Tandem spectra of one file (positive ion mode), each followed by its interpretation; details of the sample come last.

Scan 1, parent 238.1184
[70.065]=30 [C4H8N+] / [91.055]=4 / [96.044]=4 /
[97.076]=7 [C5H9N2+] / [98.059]=45 [C5H8NO+] / [99.063]=8 /
[113.071]=3 / [122.096]=14 [C8H12N+] / [123.081]=8 /
[125.005]=8 / [125.071]=82 [C6H9N2O+] / [126.073]=7 /
[133.075]=4 / [150.089]=8 [C4H12N3O3+] / [152.053]=3 /
[153.067]=4 / [154.073]=17 / [167.118]=70 [C9H15N2O+] /
[168.081]=4 / [168.123]=7 / [179.064]=5 /
[180.055]=4 / [193.078]=4 / [194.075]=4 /
[195.113]=100 [C10H15N2O2+] / [196.115]=6 / [212.071]=4 /
[222.074]=5
Annotation?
Ion formula probably C11H16N3O3+. (p = 0.68). Retention 0.6 min.

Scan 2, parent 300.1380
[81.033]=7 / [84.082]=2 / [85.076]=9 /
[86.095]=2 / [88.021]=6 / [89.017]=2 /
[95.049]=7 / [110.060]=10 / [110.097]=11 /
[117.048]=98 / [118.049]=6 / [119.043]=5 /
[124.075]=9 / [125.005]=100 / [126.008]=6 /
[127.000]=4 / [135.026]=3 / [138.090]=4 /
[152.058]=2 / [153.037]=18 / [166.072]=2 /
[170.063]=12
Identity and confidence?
Fragments with one fitting formula: 85.076 C4H9N2+. Formula candidates: C13H22N3O3S+, score 0.38. Retention 0.5 min.

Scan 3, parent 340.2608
[83.086]=6 [C6H11+] / [84.081]=8 [C5H10N+] / [86.096]=10 [C5H12N+] /
[95.087]=2 / [123.080]=4 / [126.092]=27 [C7H12NO+] /
[127.096]=2 / [128.106]=17 [C7H14NO+] / [136.075]=2 /
[138.128]=7 [C9H16N+] / [145.131]=3 / [150.127]=4 /
[151.113]=3 / [156.138]=15 [C9H18NO+] / [168.140]=10 [C10H18NO+] /
[178.123]=12 [C11H16NO+] / [194.141]=10 / [196.133]=100 [C11H18NO2+] /
[197.138]=12 / [197.165]=31 [C11H21N2O+] / [198.169]=5 /
[215.176]=66 [C11H23N2O2+] / [216.181]=7 / [249.196]=3 /
[263.213]=2 / [322.251]=16 [C18H32N3O2+] / [323.253]=3 /
[340.260]=9 [C18H34N3O3+ precursor]
Which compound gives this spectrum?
Ion C18H34N3O3+, likely [M+H]+ of C18H33N3O3; structure open. (p = 0.82). Retention 3.3 min.

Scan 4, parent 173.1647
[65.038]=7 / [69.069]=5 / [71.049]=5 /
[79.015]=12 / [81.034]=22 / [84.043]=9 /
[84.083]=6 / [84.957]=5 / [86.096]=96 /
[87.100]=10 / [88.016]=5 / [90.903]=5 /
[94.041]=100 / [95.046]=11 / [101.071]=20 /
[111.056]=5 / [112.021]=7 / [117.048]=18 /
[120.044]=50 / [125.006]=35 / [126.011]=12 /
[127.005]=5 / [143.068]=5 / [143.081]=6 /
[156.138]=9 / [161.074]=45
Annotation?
Ion C9H21N2O+, likely [M+H]+ of C9H20N2O; structure open. Retention 0.5 min.

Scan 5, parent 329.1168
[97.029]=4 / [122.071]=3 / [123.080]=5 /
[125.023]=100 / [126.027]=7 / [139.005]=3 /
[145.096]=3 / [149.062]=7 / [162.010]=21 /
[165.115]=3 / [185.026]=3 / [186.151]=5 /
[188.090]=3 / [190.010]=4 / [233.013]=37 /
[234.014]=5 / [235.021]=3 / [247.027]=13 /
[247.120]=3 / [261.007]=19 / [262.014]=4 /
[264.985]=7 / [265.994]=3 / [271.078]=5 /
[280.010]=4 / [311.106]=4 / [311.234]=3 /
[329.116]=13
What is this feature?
Formula candidates: C14H21N2O5S+, score 0.28. Retention 1.6 min.

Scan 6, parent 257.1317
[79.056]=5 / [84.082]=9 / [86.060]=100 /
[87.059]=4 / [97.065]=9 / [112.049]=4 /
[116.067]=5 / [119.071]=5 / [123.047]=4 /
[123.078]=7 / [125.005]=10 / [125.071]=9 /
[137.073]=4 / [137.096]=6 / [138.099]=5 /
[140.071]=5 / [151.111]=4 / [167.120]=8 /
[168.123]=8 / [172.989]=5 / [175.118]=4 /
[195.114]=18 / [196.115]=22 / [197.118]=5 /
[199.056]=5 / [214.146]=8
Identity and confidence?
Fragments with one fitting formula: 167.120 C9H15N2O+, 86.060 C4H8NO+, 84.082 C5H10N+, 79.056 C6H7+. Formula candidates: C12H21N2O2S+, score 0.31. Retention 0.8 min.

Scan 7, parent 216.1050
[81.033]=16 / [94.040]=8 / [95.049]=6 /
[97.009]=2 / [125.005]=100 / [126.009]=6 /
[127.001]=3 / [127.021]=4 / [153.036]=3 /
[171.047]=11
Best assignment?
The ion is C10H18NO2S+. Much of the strong signal is not assigned to this ion. Retention 0.6 min.

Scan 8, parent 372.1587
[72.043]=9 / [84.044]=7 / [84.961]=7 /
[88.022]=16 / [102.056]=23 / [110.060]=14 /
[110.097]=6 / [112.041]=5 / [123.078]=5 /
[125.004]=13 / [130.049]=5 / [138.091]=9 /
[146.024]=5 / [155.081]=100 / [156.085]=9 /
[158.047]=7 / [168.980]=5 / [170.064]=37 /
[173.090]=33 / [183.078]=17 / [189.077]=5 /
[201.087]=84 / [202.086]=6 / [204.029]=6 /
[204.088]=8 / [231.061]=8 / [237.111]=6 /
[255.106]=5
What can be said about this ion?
Fragments with one fitting formula: 110.097 C7H12N+, 102.056 C4H8NO2+, 72.043 C3H6NO+. Retention 0.8 min.

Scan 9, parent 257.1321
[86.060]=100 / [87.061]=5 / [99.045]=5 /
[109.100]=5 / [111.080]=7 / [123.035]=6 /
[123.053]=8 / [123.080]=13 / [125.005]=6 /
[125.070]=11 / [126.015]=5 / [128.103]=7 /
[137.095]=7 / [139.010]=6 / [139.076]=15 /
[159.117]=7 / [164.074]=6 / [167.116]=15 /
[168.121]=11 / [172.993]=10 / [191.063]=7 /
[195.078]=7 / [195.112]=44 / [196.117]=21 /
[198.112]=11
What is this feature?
Fragments with one fitting formula: 86.060 C4H8NO+. Formula candidates: C12H21N2O2S+, score 0.21. Retention 0.7 min.

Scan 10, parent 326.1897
[81.033]=3 / [108.082]=3 / [110.096]=33 [C7H12N+] /
[120.080]=8 [C8H10N+] / [125.005]=100 [C6H5OS+] / [126.008]=7 /
[127.001]=5 / [127.086]=12 [C6H11N2O+] / [129.102]=3 /
[138.092]=27 [C8H12NO+] / [141.101]=13 [C7H13N2O+] / [153.036]=3 /
[155.117]=13 [C8H15N2O+] / [187.090]=100 [C8H15N2OS+] / [188.092]=10 /
[189.085]=5 / [195.113]=8 [C10H15N2O2+] / [238.119]=2 /
[281.131]=38 [C14H21N2O2S+] / [282.135]=4 / [326.189]=8 [C16H28N3O2S+ precursor]
Best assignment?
Ion C16H28N3O2S+, likely [M+H]+ of C16H27N3O2S; structure open. (p = 0.72). Retention 0.6 min.

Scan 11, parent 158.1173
[69.070]=21 [C5H9+] / [70.064]=9 [C4H8N+] / [71.063]=8 /
[71.931]=8 / [72.937]=11 / [72.987]=9 /
[80.048]=6 [C5H6N+] / [82.063]=11 [C5H8N+] / [83.074]=8 /
[93.072]=5 / [95.086]=7 [C7H11+] / [96.044]=13 [C5H6NO+] /
[96.082]=5 [C6H10N+] / [97.011]=5 / [97.066]=22 [C6H9O+] /
[97.096]=5 / [106.992]=11 / [110.060]=5 [C6H8NO+] /
[111.069]=10 / [114.055]=10 [C5H8NO2+] / [139.006]=8 /
[158.117]=100 [C8H16NO2+ precursor]
Annotation?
Ion formula probably C8H16NO2+. (p = 0.74). Retention 2.2 min.

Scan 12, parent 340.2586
[84.080]=20 [C5H10N+] / [86.097]=9 [C5H12N+] / [97.071]=8 /
[105.071]=6 [C8H9+] / [121.103]=7 / [123.082]=10 /
[126.091]=20 [C7H12NO+] / [128.107]=24 [C7H14NO+] / [136.075]=25 [C8H10NO+] /
[138.128]=10 [C9H16N+] / [150.122]=10 [C5H16N3O2+] / [161.039]=6 /
[164.071]=38 [C9H10NO2+] / [175.029]=8 / [178.123]=23 [C11H16NO+] /
[180.135]=12 [C6H18N3O3+] / [182.084]=6 / [194.141]=69 /
[195.146]=12 / [197.164]=67 [C11H21N2O+] / [200.110]=11 /
[205.017]=6 / [213.157]=6 [C11H21N2O2+] / [227.017]=7 /
[263.212]=19 [C16H27N2O+] / [264.214]=7 / [322.249]=100 [C18H32N3O2+] /
[323.251]=26
What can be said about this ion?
Ion C18H34N3O3+, likely [M+H]+ of C18H33N3O3; structure open. (p = 0.77). Retention 2.9 min.

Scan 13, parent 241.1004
[81.033]=23 [C5H5O+] / [85.073]=4 / [87.057]=4 [C3H7N2O+] /
[94.064]=5 [C6H8N+] / [95.048]=5 [C6H7O+] / [96.039]=4 /
[97.029]=4 [C5H5O2+] / [112.051]=8 / [122.061]=3 /
[123.074]=8 / [125.005]=100 [C6H5OS+] / [126.010]=8 /
[127.000]=6 / [134.061]=6 / [147.059]=38 [C5H11N2OS+] /
[150.054]=6 [C8H8NO2+] / [150.097]=4 / [153.084]=3 /
[161.100]=4 / [165.104]=5 / [166.067]=4 /
[166.099]=9 / [170.064]=4 / [179.100]=3 /
[180.911]=6 / [195.111]=8 [C10H15N2O2+] / [212.103]=14 /
[223.117]=3
What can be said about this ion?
Ion formula probably C11H17N2O2S+. May be an in-source fragment. (p = 0.71). Retention 0.4 min.

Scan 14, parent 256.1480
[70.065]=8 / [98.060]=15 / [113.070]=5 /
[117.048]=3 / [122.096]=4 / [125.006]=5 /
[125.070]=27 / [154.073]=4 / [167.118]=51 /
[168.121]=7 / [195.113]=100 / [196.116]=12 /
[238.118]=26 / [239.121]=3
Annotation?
The ion is C11H19N4O3+. The selected precursor is its M+1 isotope peak. (p = 0.91). Retention 0.5 min.

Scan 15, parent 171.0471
[66.046]=9 / [67.053]=7 [C5H7+] / [78.997]=7 /
[79.052]=8 [C6H7+] / [81.033]=100 [C5H5O+] / [82.036]=7 /
[83.049]=7 [C5H7O+] / [84.998]=5 / [90.900]=6 /
[94.041]=34 / [95.049]=11 [C6H7O+] / [97.010]=17 [C5H5S+] /
[99.019]=5 / [107.050]=5 [C7H7O+] / [108.078]=5 /
[109.064]=10 [C7H9O+] / [111.043]=7 [C6H7O2+] / [121.063]=6 [C8H9O+] /
[123.080]=9 / [125.005]=75 [C6H5OS+] / [126.012]=7 /
[127.019]=10 / [127.087]=6
What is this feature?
Ion C8H11O2S+, likely [M+H]+ of C8H10O2S; structure open. (p = 0.75). Retention 0.7 min.

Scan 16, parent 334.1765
[86.097]=14 [C5H12N+] / [123.079]=6 / [130.065]=27 [C9H8N+] /
[131.075]=5 / [132.045]=13 [C8H6NO+] / [136.076]=4 [C8H10NO+] /
[148.075]=5 [C9H10NO+] / [149.058]=5 / [157.077]=10 [C10H9N2+] /
[158.060]=72 [C10H8NO+] / [159.091]=13 [C10H11N2+] / [175.087]=100 [C10H11N2O+] /
[176.090]=10 / [203.080]=17 [C11H11N2O2+] / [204.072]=5 /
[221.094]=35 / [277.143]=5 [C16H21O4+] / [316.160]=4
What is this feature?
Ion C17H24N3O4+, likely [M+H]+ of C17H23N3O4; structure open. Class: Carboxylic acids and derivatives. (p = 0.80). Retention 1.1 min.
Candidates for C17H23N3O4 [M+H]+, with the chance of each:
- 0.11 CC(C)CC(NC(=O)C(N)CC1C(=O)Nc2ccccc21)C(=O)O
- 0.04 CC(C)CC(N)C(=O)NC(CC1C(=O)Nc2ccccc21)C(=O)O (in silico)
- 0.85 other

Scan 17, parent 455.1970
[110.095]=12 [C7H12N+] / [113.071]=17 [C5H9N2O+] / [124.075]=28 [C7H10NO+] /
[125.005]=32 [C6H5OS+] / [135.091]=14 [C8H11N2+] / [136.096]=6 /
[138.091]=16 [C8H12NO+] / [145.042]=100 [C5H9N2OS+] / [146.045]=10 /
[153.034]=10 / [167.064]=7 [C8H11N2S+] / [168.067]=7 [C8H10NO3+] /
[170.060]=10 / [179.079]=13 / [210.105]=9 /
[211.090]=11 / [222.120]=7 / [225.098]=6 [C9H13N4O3+] /
[239.085]=31 / [240.084]=7 / [254.095]=39 [C11H16N3O2S+] /
[255.098]=6 / [256.146]=8 / [267.122]=9 /
[284.143]=26 / [304.149]=8 / [348.141]=11 /
[350.204]=6 [C18H28N3O4+]
Identity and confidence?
Ion formula probably C20H31N4O6S+. (p = 0.68). Retention 1.8 min.

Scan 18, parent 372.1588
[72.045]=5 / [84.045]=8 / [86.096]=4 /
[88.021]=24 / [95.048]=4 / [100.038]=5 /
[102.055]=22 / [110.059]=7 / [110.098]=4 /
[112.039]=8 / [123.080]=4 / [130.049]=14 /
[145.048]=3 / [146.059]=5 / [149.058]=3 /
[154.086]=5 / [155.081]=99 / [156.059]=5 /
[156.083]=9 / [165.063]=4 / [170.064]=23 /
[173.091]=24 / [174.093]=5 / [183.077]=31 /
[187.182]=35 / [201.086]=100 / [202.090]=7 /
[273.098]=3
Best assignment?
Fragments with one fitting formula: 102.055 C4H8NO2+, 84.045 C4H6NO+. Formula candidates: C16H26N3O5S+, score 0.10. Retention 0.9 min.

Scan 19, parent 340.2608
[84.081]=16 [C5H10N+] / [85.084]=6 / [86.097]=6 [C5H12N+] /
[125.022]=9 [C6H5O3+] / [126.092]=21 [C7H12NO+] / [128.107]=7 [C7H14NO+] /
[136.076]=4 [C8H10NO+] / [138.128]=16 [C9H16N+] / [145.132]=4 [C7H17N2O+] /
[150.127]=7 [C10H16N+] / [163.078]=3 / [164.071]=9 [C9H10NO2+] /
[166.123]=4 [C10H16NO+] / [171.073]=4 / [171.151]=4 /
[178.123]=17 [C11H16NO+] / [180.138]=7 [C11H18NO+] / [193.134]=6 [C11H17N2O+] /
[194.141]=55 / [195.146]=10 / [197.165]=50 [C11H21N2O+] /
[198.167]=9 / [263.212]=15 [C16H27N2O+] / [264.212]=5 /
[279.209]=4 [C16H27N2O2+] / [305.223]=4 [C18H29N2O2+] / [322.249]=100 [C18H32N3O2+] /
[323.252]=25
Annotation?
Ion C18H34N3O3+, likely [M+H]+ of C18H33N3O3; structure open. (p = 0.77). Retention 3.1 min.

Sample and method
Organism: Homo sapiens
MS platform: maXis
Sample: material: feces (swab extract); method: C18 RP-UHPLC, positive ESI, Bruker maXis Impact HD; extract: 90% ethanol, resuspended in 50% methanol
Title: feeding study
MassIVE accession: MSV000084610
